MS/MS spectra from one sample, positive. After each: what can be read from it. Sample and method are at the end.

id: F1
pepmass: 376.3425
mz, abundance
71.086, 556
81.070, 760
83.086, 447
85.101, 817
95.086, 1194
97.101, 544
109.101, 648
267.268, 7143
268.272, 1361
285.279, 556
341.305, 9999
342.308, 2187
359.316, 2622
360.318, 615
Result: Peaks explained: 341.305 C21H41O3+, 267.268 C18H35O+. Likely the lipid MG 18:0 (C21H42O4, [M+NH4]+). Estimated probability 0.75. It comes off at 15.6 min.

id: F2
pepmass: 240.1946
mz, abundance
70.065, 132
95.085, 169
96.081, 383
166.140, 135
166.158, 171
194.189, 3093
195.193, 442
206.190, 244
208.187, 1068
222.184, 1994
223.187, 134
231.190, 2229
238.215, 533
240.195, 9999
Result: Fragment formulas: 222.184 C14H24NO+, 194.189 C13H24N+, 96.081 C6H10N+. Best ion formula, uncertain: C14H26NO2+. Estimated probability 0.66. It comes off at 6.3 min.

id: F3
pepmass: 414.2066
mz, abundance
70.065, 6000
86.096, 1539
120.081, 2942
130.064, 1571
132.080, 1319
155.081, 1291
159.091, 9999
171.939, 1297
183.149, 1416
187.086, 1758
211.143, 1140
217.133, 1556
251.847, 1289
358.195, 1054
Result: Fragments with one fitting formula: 159.091 C10H11N2+, 132.080 C9H10N+, 120.081 C8H10N+, 86.096 C5H12N+, 70.065 C4H8N+. Often a marker: 159.091 (tryptophan immonium), 120.081 (phenylalanine immonium), 86.096 (leucine or isoleucine immonium); isomers are possible. It comes off at 7.6 min.

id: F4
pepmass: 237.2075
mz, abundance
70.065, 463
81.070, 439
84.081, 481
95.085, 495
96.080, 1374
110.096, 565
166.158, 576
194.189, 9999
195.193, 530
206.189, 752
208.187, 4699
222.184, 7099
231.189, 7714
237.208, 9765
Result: Fragments with one fitting formula: 110.096 C7H12N+, 96.080 C6H10N+. It comes off at 6.3 min.

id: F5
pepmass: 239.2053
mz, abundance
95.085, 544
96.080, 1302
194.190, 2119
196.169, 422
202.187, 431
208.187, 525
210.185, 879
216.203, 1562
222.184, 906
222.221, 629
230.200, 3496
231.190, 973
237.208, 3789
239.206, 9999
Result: Not annotated. It comes off at 6.4 min.

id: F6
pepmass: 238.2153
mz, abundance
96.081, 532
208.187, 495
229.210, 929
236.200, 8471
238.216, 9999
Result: Best ion formula, uncertain: C15H28NO+. A better scan would help confirm this. It comes off at 5.6 min.

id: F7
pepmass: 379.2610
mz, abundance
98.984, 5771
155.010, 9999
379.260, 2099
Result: Fragments: 155.010 C3H8O5P+, 98.984 H4O4P+. Best ion formula, uncertain: C19H40O5P+. Estimated probability 0.60. It comes off at 13.6 min.

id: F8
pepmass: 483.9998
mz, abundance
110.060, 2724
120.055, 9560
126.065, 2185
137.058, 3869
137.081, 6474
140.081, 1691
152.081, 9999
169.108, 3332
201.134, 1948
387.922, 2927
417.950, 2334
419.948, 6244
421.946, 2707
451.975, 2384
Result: Precursor loses CH4O to 451.975. It comes off at 6.0 min.

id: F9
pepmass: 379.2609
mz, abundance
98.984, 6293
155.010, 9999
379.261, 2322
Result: Main product ions: 155.010 C3H8O5P+, 98.984 H4O4P+. Best ion formula, uncertain: C19H40O5P+. Estimated probability 0.60. It comes off at 13.6 min.

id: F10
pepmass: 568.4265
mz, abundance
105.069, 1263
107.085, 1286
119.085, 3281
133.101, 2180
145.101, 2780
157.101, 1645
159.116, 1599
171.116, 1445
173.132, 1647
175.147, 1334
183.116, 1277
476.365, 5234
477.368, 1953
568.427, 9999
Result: Fragments with one fitting formula: 171.116 C13H15+, 157.101 C12H13+, 145.101 C11H13+, 133.101 C10H13+, 119.085 C9H11+. It comes off at 16.7 min.

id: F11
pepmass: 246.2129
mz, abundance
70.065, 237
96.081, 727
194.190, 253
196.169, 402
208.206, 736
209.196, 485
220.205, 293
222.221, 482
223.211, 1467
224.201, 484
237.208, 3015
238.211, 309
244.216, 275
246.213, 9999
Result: No confident match or formula. It comes off at 6.5 min.

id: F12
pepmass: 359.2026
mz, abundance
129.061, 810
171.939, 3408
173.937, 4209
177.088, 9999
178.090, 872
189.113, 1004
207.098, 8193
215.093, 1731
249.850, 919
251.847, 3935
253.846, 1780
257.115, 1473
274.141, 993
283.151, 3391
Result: Ion formula C14H27N6O5+; adduct and structure open. Likely class: Organonitrogen compounds. A better scan would help confirm this. Estimated probability 0.95. It comes off at 6.6 min.
Candidates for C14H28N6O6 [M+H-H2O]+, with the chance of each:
COCN(CO)c1nc(N(COC)COC)nc(N(COC)COC)n1 (0.30)
other (0.70)

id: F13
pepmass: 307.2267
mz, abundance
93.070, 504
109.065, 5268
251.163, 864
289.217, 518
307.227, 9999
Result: Assigned ions: 289.217 C19H29O2+, 251.163 C15H23O3+, 109.065 C7H9O+, 93.070 C7H9+. Likely formula C19H30O3 ([M+H]+, ion C19H31O3+). Estimated probability 0.78. It comes off at 12.8 min.

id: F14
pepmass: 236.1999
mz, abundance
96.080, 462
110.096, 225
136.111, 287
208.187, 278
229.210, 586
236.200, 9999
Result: Fragment formulas: 136.111 C9H14N+, 110.096 C7H12N+, 96.080 C6H10N+. Likely formula C15H25NO ([M+H]+, ion C15H26NO+). Estimated probability 0.82. It comes off at 5.7 min.
Candidates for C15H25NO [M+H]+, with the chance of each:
C#CCN1CCCC2(CCOC(C)(CC)C2)C1 (0.33)
CC(C)=C1C=C(N2CCOCC2)CC(C)(C)C1 (0.06)
other (0.61)

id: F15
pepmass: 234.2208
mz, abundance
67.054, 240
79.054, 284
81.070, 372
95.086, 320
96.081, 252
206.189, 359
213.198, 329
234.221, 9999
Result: Peaks explained: 206.189 C14H24N+, 95.086 C7H11+, 81.070 C6H9+, 79.054 C6H7+. Likely formula C16H27N ([M+H]+, ion C16H28N+). Estimated probability 0.77. It comes off at 7.2 min.

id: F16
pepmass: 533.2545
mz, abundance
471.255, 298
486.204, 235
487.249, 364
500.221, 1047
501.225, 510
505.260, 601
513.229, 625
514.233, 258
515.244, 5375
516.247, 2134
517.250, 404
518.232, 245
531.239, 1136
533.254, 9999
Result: Fragments: 515.244 C33H31N4O2+, 505.260 C32H33N4O2+, 487.249 C32H31N4O+, 471.255 C32H31N4+. Best ion formula, uncertain: C33H33N4O3+. Estimated probability 0.60. It comes off at 15.2 min.

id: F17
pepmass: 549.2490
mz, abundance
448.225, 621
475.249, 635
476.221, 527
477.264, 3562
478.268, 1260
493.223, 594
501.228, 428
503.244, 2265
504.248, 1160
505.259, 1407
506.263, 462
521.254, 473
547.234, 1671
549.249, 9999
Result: Fragment formulas: 505.259 C32H33N4O2+, 503.244 C32H31N4O2+, 477.264 C31H33N4O+. Likely formula C33H32N4O4 ([M+H]+, ion C33H33N4O4+). Estimated probability 0.80. It comes off at 15.4 min.
Candidates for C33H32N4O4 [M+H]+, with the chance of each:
C=Cc1c(C)c2cc3nc4c5c6nc(cc7[nH]c(cc1[nH]2)c(C)c7CC)C(C)=C6C(=O)OC5(O)C(=O)CCC4C3C (0.10)
C=CC1=C(C)c2cc3[nH]c(c4c5[nH]c(cc6nc(cc1n2)C(C)=C6CC)c(C)c5C(=O)OC4=O)C(CCC=O)C3C (in silico) (0.09)
other (0.81)

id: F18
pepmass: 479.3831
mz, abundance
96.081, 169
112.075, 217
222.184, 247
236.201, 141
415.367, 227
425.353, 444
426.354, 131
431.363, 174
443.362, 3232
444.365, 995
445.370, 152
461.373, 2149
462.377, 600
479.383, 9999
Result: Fragment formulas: 461.373 C28H49N2O3+, 443.362 C28H47N2O2+, 425.353 C28H45N2O+, 415.367 C27H47N2O+, 222.184 C14H24NO+, 112.075 C6H10NO+. Likely formula C28H50N2O4 ([M+H]+, ion C28H51N2O4+). Estimated probability 0.88. It comes off at 6.3 min.

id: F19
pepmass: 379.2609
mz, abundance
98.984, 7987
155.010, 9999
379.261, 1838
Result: Assigned ions: 155.010 C3H8O5P+, 98.984 H4O4P+. Best ion formula, uncertain: C19H40O5P+. Estimated probability 0.60. It comes off at 13.1 min.

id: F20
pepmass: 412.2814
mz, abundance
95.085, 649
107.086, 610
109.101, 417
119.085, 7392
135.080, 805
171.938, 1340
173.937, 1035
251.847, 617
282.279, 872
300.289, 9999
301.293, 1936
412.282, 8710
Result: Candidate ion formulas, none certain: C19H43NO6P+ (score 0.24, explains 64%). Fragments with one fitting formula: 119.085 C9H11+, 107.086 C8H11+, 95.085 C7H11+. It comes off at 8.6 min.

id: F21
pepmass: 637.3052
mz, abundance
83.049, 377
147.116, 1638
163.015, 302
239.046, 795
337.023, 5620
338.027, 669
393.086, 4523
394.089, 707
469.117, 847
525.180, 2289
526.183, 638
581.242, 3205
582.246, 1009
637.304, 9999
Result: Peaks explained: 581.242 C29H43O8P2+, 525.180 C25H35O8P2+, 469.117 C21H27O8P2+, 393.086 C15H23O8P2+, 239.046 C11H12O4P+, 147.116 C11H15+. Best ion formula, uncertain: C33H51O8P2+. Estimated probability 0.58. It comes off at 15.0 min.

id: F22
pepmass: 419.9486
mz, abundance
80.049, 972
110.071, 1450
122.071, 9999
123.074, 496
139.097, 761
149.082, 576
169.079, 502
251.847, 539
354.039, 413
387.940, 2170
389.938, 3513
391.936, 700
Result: Precursor loses CH2O to 389.938. Fragments with one fitting formula: 80.049 C5H6N+. It comes off at 5.6 min.

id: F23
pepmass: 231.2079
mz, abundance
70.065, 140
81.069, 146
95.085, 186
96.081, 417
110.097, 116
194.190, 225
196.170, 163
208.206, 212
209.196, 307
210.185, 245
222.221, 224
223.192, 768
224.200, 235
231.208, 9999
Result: Precursor loses H2O + NH3 to 196.170. Fragments with one fitting formula: 95.085 C7H11+, 81.069 C6H9+, 70.065 C4H8N+. Often a marker: 70.065 (proline immonium); isomers are possible. It comes off at 6.8 min.

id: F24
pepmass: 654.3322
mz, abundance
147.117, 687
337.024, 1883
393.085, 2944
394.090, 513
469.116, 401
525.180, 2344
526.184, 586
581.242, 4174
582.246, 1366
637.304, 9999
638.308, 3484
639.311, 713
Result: Best ion formula, uncertain: C33H54NO8P2+. The call may need more than this one scan. Estimated probability 0.59. It comes off at 15.0 min.
Candidates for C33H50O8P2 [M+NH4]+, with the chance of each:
CC(C)(C)c1ccc(OP2(=O)OCC3(CO2)COP(=O)(Oc2ccc(C(C)(C)C)cc2C(C)(C)C)OC3)c(C(C)(C)C)c1 (0.30)
other (0.70)

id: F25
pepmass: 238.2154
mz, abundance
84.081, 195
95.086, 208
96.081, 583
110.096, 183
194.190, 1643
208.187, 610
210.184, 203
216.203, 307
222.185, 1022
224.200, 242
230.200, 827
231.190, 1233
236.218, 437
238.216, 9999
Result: Fragments: 222.185 C14H24NO+, 194.190 C13H24N+, 96.081 C6H10N+. Likely formula C15H27NO ([M+H]+, ion C15H28NO+). Estimated probability 0.74. It comes off at 6.4 min.

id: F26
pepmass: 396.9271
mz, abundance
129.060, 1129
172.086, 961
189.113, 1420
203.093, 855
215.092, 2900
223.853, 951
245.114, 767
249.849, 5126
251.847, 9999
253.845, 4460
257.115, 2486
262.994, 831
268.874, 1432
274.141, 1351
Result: Reads as inorganic or metal-containing ion. A better scan would help confirm this. Estimated probability 0.63. It comes off at 6.9 min.

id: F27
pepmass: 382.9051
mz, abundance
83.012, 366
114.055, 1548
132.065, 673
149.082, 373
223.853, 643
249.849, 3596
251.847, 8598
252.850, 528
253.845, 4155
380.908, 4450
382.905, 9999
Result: Reads as inorganic or metal-containing ion. Estimated probability 0.80. It comes off at 5.6 min.

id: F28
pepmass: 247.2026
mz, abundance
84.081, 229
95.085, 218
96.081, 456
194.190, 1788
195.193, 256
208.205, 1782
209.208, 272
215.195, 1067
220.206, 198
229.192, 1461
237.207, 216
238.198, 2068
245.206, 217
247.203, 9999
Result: Precursor loses H2O to 229.192. Fragments with one fitting formula: 95.085 C7H11+, 84.081 C5H10N+. It comes off at 6.4 min.

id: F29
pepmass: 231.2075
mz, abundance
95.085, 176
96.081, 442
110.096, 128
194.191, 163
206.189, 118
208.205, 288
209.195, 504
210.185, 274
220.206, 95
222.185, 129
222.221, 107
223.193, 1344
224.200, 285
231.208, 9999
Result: Fragments with one fitting formula: 95.085 C7H11+. It comes off at 6.2 min.

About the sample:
Source: Stylissa (sponge)
Preparation in this study: Freeze-dried sponge tissue extracted in dichloromethane-methanol 1:1, resuspended in methanol; C18 reversed-phase UPLC, Bruker ImpactII Qq-TOF, positive ESI, data-dependent MS/MS.
Study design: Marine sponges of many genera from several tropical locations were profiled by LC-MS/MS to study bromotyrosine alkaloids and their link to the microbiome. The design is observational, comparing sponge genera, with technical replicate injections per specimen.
Sample: material: frozen sponge tissue; setting: Guam; method: C18 reversed phase, positive ESI, Bruker ImpactII Qq-TOF; extract: dichloromethane-methanol (1:1)
Study: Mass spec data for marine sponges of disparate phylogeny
